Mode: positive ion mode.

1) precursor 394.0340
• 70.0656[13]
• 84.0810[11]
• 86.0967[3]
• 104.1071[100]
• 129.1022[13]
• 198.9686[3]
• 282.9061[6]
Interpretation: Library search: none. No confident formula. Fragments with one fitting formula: 129.1022 C6H13N2O+, 104.1071 C5H14NO+, 84.0810 C5H10N+, 70.0656 C4H8N+. tR 0.3 min.

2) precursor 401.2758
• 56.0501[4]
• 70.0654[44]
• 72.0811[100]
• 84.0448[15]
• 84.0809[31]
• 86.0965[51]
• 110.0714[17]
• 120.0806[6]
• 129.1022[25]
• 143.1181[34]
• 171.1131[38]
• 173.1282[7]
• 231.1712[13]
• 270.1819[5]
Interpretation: Main product ions: 86.0965 C5H12N+, 72.0811 C4H10N+, 70.0654 C4H8N+. Tentatively CCC(C)C(NC(=O)C(NC(=O)C(C)NC(=O)C(N)C(C)C)C(C)C)C(=O)O or a related isomer (C19H36N4O5, [M+H]+). tR 2.7 min.

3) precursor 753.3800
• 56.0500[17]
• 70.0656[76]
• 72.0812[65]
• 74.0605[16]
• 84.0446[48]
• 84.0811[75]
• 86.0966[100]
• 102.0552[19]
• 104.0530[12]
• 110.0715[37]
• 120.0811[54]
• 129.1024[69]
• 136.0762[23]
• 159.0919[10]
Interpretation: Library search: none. No confident formula. Fragments with one fitting formula: 129.1024 C6H13N2O+, 86.0966 C5H12N+, 84.0811 C5H10N+, 72.0812 C4H10N+, 70.0656 C4H8N+. tR 3.9 min.

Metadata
Organism or sample type: Mus musculus
Acquired on: Q Exactive
Study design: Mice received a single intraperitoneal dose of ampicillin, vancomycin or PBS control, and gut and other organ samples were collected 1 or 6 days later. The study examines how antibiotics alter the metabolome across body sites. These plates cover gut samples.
Extract: methanol-water (1:1)
Method: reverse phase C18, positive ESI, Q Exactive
Title: ABX 3D Mouse Plates 1-16
